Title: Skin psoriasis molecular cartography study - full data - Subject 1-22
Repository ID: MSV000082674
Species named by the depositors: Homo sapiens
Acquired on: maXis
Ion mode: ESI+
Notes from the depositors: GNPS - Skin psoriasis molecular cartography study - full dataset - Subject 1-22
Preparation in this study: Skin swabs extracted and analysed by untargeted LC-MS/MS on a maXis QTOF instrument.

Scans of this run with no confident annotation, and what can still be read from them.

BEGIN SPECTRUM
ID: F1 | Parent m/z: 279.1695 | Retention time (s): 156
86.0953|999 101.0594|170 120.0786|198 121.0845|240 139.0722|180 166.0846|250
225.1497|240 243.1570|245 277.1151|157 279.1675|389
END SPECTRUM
By mass alone: 121.0845 C5H13O3+, 86.0953 C5H12N+. Tentative formulas, best first: C15H23N2O3+ 0.27.

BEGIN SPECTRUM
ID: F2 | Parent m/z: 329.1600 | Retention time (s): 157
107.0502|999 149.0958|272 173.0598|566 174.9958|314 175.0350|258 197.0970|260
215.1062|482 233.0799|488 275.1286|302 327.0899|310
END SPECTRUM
Ion formula probably C16H25O7+. (p = 0.69).
Ranked candidates for C16H24O7 [M+H]+: Rhododendrin, CC(CCc1ccc(O)cc1)OC1OC(CO)C(O)C(O)C1O, p=29% | CC(O)CCc1ccc(OC2OC(CO)C(O)C(O)C2O)cc1, p=7% | CC(CCc1ccc(O)cc1)OC1C(CO)OC(O)C(O)C1O, p=3% | something else, p=61%
Peak assignments: 107.0502 = C7H7O+ | 149.0958 = C10H13O+ | 173.0598 = C11H9O2+ | 197.0970 = C14H13O+ | 215.1062 = C14H15O2+ | 233.0799 = C13H13O4+ | 275.1286 = C16H19O4+

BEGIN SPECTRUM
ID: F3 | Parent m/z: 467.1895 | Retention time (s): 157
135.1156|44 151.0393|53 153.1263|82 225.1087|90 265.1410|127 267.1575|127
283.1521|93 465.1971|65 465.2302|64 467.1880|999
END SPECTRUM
No annotation.

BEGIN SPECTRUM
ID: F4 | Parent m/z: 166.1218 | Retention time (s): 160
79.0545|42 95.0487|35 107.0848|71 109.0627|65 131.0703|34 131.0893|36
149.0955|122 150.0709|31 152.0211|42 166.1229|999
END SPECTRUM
Ion formula C10H16NO+; adduct and structure open.

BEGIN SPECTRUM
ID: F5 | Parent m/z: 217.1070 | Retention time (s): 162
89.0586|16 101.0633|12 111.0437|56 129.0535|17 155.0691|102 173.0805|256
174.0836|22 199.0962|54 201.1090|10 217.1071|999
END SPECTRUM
[M+H]+ of C10H16O5; best candidate, uncertain: Lactone G (AA-DEG), O=C1CCCCC(=O)OCCOCCO1. This scan alone may not settle the call. (p = 0.58).
Ranked candidates for C10H16O5 [M+H]+: Lactone G (AA-DEG), O=C1CCCCC(=O)OCCOCCO1, p=58% | something else, p=42%
Peak assignments: 89.0586 = C4H9O2+ | 111.0437 = C6H7O2+ | 129.0535 = C6H9O3+ | 155.0691 = C8H11O3+ | 173.0805 = C8H13O4+ | 199.0962 = C10H15O4+ | 217.1071 = C10H17O5+ precursor

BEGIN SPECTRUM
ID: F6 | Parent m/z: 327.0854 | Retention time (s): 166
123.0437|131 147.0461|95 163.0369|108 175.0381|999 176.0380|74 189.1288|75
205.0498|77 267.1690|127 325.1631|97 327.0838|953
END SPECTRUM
Ion formula probably C18H15O6+. (p = 0.71).
Peak assignments: 123.0437 = C7H7O2+ | 175.0381 = C10H7O3+ | 205.0498 = C11H9O4+ | 327.0838 = C18H15O6+ precursor

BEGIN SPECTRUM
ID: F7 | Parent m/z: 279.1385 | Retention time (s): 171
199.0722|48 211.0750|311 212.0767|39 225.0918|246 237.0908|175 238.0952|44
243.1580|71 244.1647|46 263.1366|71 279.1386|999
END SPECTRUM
C19H19O2+; most likely C19H18O2 as [M+H]+. No structure assigned. (p = 0.80).
Peak assignments: 211.0750 = C14H11O2+ | 225.0918 = C15H13O2+ | 237.0908 = C16H13O2+ | 279.1386 = C19H19O2+ precursor

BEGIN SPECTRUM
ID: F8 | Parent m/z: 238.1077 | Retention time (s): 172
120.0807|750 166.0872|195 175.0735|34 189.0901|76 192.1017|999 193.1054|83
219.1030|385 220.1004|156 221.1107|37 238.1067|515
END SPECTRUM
[M+H]+ of C12H15NO4; best candidate, uncertain: N-lactoyl-phenylalanine, CC(O)C(=O)NC(Cc1ccccc1)C(=O)O. Class: Carboxylic acids and derivatives. (p = 0.62).
Ranked candidates for C12H15NO4 [M+H]+: N-lactoyl-phenylalanine, CC(O)C(=O)NC(Cc1ccccc1)C(=O)O, p=62% | something else, p=38%
Peak assignments: 120.0807 = C8H10N+ | 166.0872 = C9H12NO2+ | 192.1017 = C11H14NO2+ | 238.1067 = C12H16NO4+ precursor

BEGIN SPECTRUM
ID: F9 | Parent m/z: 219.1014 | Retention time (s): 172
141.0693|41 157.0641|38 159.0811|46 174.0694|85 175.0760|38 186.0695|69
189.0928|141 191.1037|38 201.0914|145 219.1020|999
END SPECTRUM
Ion formula C13H15O3+; adduct and structure open.

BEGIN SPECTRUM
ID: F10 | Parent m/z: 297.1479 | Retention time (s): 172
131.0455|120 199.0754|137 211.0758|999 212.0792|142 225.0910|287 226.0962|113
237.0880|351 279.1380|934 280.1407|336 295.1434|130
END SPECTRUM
C19H21O3+; most likely C19H20O3 as [M+H]+. No structure assigned. This scan alone may not settle the call. (p = 0.75).
Ranked candidates for C19H20O3 [M+H]+: Cryptotanshinone, CC1COC2=C1C(=O)C(=O)c1c2ccc2c1CCCC2(C)C, p=15% | something else, p=85%
Peak assignments: 199.0754 = C13H11O2+ | 211.0758 = C14H11O2+ | 225.0910 = C15H13O2+ | 279.1380 = C19H19O2+

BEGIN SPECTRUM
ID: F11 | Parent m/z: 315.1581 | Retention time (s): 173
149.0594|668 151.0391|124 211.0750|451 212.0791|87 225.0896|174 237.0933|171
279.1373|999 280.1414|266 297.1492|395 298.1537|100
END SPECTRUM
C19H23O4+; most likely C19H22O4 as [M+H]+. No structure assigned. (p = 0.82).
Peak assignments: 149.0594 = C9H9O2+ | 151.0391 = C8H7O3+ | 211.0750 = C14H11O2+ | 225.0896 = C15H13O2+ | 279.1373 = C19H19O2+ | 297.1492 = C19H21O3+

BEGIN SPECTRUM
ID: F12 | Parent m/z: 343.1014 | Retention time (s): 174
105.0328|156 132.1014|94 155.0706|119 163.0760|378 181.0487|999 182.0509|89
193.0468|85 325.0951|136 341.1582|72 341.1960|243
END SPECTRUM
Ion formula probably C15H19O9+. This scan alone may not settle the call. (p = 0.81).
Peak assignments: 105.0328 = C7H5O+ | 155.0706 = C8H11O3+ | 163.0760 = C10H11O2+ | 181.0487 = C9H9O4+

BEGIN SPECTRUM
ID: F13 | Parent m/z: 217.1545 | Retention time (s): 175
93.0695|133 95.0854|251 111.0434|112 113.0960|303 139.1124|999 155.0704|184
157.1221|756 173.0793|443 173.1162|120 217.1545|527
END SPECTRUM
Ion formula probably C10H21N2O3+. (p = 0.72).
Peak assignments: 93.0695 = C7H9+ | 95.0854 = C7H11+ | 111.0434 = C6H7O2+ | 113.0960 = C7H13O+ | 139.1124 = C9H15O+ | 157.1221 = C9H17O2+ | 173.1162 = C9H17O3+ | 217.1545 = C10H21N2O3+ precursor

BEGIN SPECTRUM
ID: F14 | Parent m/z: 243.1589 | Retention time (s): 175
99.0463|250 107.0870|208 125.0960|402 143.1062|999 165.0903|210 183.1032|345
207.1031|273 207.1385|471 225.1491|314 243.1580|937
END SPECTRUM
C13H23O4+; most likely C13H22O4 as [M+H]+. No structure assigned. (p = 0.84).
Peak assignments: 125.0960 = C8H13O+ | 143.1062 = C8H15O2+ | 165.0903 = C10H13O2+ | 207.1385 = C13H19O2+ | 225.1491 = C13H21O3+ | 243.1580 = C13H23O4+ precursor

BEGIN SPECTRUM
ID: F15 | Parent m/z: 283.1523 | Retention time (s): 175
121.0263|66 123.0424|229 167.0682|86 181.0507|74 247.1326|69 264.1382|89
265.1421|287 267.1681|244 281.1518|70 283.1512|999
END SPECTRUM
Ion formula probably C15H23O5+. This scan alone may not settle the call.

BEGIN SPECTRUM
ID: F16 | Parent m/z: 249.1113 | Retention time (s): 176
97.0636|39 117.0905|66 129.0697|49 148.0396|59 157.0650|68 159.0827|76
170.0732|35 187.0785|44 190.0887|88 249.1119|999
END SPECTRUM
Ion formula probably C14H17O4+.

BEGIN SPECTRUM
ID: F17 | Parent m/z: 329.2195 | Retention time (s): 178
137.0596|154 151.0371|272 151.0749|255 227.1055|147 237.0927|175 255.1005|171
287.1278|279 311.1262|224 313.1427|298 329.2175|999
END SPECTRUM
Ion formula probably C15H29N4O4+. This scan alone may not settle the call. Much of the strong signal is not assigned to this ion.

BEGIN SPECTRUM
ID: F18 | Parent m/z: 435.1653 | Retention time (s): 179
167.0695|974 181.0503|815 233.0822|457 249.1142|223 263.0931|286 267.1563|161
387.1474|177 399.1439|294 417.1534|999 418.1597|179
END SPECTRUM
[M+H]+ of C22H26O9; best candidate, uncertain: Ciwujiatone, COc1cc(C(=O)C2COC(c3cc(OC)c(O)c(OC)c3)C2CO)cc(OC)c1O. Class: Furanoid lignans. (p = 0.57).
Ranked candidates for C22H26O9 [M+H]+: Ciwujiatone, COc1cc(C(=O)C2COC(c3cc(OC)c(O)c(OC)c3)C2CO)cc(OC)c1O, p=57% | something else, p=43%
Peak assignments: 167.0695 = C9H11O3+ | 181.0503 = C9H9O4+ | 233.0822 = C13H13O4+ | 263.0931 = C14H15O5+ | 399.1439 = C22H23O7+ | 417.1534 = C22H25O8+

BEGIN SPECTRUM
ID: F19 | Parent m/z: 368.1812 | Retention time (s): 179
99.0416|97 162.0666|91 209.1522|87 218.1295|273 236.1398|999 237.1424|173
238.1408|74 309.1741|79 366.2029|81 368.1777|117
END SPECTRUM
Ion formula probably C17H26N3O6+. (p = 0.60).
Ranked candidates for C17H25N3O6 [M+H]+: CCCC(=O)CC(C)=Cc1cn(C2OC(CO)C(O)C2O)c(=O)nc1N, p=14% | something else, p=86%
Peak assignments: 162.0666 = C8H8N3O+ | 218.1295 = C12H16N3O+ | 236.1398 = C12H18N3O2+ | 368.1777 = C17H26N3O6+ precursor

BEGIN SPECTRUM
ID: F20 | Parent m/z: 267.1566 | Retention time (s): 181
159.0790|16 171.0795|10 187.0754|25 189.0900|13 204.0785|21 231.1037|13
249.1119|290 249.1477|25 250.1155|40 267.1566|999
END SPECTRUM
Ion formula C13H24NaO4+; adduct and structure open.

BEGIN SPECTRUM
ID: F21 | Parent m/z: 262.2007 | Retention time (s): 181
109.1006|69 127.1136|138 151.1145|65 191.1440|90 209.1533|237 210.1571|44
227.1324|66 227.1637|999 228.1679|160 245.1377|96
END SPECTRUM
C13H28NO4+; most likely C13H24O4 as [M+NH4]+. No structure assigned. This scan alone may not settle the call. (p = 0.91).
Peak assignments: 109.1006 = C8H13+ | 191.1440 = C13H19O+ | 209.1533 = C13H21O2+ | 227.1637 = C13H23O3+

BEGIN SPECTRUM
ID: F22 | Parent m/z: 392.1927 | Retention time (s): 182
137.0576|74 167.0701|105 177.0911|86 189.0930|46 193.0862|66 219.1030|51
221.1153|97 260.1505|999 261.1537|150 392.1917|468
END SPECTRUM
Reads as magnesium adduct ion (MgC16H33N2O5Cl+). (p = 0.54)

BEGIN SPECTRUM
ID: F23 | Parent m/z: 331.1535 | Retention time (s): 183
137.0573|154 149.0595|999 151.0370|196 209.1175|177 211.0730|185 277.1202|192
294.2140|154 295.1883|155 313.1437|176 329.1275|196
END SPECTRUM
C19H23O5+; most likely C19H22O5 as [M+H]+. No structure assigned.

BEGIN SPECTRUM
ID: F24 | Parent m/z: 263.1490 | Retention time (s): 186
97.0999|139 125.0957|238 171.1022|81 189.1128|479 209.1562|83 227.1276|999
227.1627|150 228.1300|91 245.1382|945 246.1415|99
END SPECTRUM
A weak lead: MG 9:1;O2, C12H22O6, [M+H]+. (p = 0.51).
Peak assignments: 97.0999 = C7H13+ | 125.0957 = C8H13O+ | 171.1022 = C9H15O3+ | 189.1128 = C9H17O4+ | 227.1276 = C12H19O4+ | 245.1382 = C12H21O5+

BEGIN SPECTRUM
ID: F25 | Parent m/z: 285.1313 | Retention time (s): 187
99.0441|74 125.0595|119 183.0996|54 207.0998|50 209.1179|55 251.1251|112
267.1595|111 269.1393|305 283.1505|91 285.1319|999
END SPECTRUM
Ion formula probably C12H22NaO6+. This scan alone may not settle the call.

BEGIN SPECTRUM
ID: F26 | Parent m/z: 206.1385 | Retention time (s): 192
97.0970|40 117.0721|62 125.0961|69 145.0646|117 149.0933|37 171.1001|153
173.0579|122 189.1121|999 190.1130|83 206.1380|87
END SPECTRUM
Likely Azelaic acid, O=C(O)CCCCCCCC(=O)O (C9H16O4, [M+NH4]+). Class: Fatty Acyls. (p = 0.82).
Ranked candidates for C9H16O4 [M+NH4]+: Azelaic acid, O=C(O)CCCCCCCC(=O)O, p=82% | something else, p=18%
Peak assignments: 125.0961 = C8H13O+ | 171.1001 = C9H15O3+ | 189.1121 = C9H17O4+ | 206.1380 = C9H20NO4+ precursor

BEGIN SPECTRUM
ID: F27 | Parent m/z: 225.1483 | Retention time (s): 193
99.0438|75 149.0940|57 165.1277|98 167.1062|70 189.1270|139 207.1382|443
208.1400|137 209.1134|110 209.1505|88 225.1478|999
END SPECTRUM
C13H21O3+; most likely C13H20O3 as [M+H]+. No structure assigned. (p = 0.74).
Ranked candidates for C13H20O3 [M+H]+: 1,5-dimethyl-8-(2-oxobutyl)-6-oxabicyclo[3.2.1]octan-3-one, CCC(=O)CC1C2(C)COC1(C)CC(=O)C2, p=37% | Annuionone A, CC(=O)CCC1C2(C)COC1(C)CC(=O)C2, p=9% | something else, p=54%
Peak assignments: 99.0438 = C5H7O2+ | 165.1277 = C11H17O+ | 167.1062 = C10H15O2+ | 189.1270 = C13H17O+ | 207.1382 = C13H19O2+ | 225.1478 = C13H21O3+ precursor

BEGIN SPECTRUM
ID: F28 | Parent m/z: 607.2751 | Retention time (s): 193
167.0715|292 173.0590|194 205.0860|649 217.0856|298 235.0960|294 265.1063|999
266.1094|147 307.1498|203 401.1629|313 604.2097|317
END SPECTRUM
C31H43O12+; most likely C31H42O12 as [M+H]+. No structure assigned. (p = 0.77).
Peak assignments: 173.0590 = C11H9O2+ | 205.0860 = C12H13O3+ | 217.0856 = C13H13O3+ | 235.0960 = C13H15O4+ | 265.1063 = C14H17O5+ | 307.1498 = C24H19+ | 401.1629 = C15H29O12+

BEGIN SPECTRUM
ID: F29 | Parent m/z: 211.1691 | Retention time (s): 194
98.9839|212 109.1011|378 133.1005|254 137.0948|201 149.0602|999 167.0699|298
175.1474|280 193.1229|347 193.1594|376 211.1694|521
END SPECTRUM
Ion formula C13H23O2+; adduct and structure open.

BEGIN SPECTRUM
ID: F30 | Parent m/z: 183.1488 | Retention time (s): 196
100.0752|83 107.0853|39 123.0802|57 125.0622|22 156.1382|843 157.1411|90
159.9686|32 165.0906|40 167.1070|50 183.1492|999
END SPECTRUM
Ion formula C10H19N2O+; adduct and structure open. This scan alone may not settle the call. (p = 0.95).
Peak assignments: 100.0752 = C5H10NO+ | 107.0853 = C8H11+ | 123.0802 = C8H11O+ | 156.1382 = C9H18NO+ | 183.1492 = C10H19N2O+ precursor

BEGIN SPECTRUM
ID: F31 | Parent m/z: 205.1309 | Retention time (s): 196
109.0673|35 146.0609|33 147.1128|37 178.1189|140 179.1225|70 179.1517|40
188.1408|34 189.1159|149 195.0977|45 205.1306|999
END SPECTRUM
Ion formula C10H18N2NaO+; adduct and structure open. Another ion of the same compound would help confirm this.

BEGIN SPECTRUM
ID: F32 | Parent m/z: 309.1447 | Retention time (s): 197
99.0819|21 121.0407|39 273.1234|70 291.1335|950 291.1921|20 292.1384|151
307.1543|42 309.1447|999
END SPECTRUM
C15H21N2O5+; most likely C15H20N2O5 as [M+H]+. No structure assigned. (p = 0.83).
Peak assignments: 121.0407 = C6H5N2O+ | 273.1234 = C15H17N2O3+ | 291.1335 = C15H19N2O4+ | 309.1447 = C15H21N2O5+ precursor

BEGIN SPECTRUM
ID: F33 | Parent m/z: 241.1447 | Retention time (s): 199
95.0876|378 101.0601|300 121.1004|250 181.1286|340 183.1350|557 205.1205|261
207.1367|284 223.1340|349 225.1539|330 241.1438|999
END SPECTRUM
Ion formula probably C13H21O4+. This scan alone may not settle the call. Much of the strong signal is not assigned to this ion.

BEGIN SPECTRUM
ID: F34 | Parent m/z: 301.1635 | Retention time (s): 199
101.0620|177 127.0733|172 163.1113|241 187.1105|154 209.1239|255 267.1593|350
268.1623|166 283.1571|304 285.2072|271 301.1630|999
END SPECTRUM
Ion formula probably C15H25O6+. Another ion of the same compound would help confirm this.
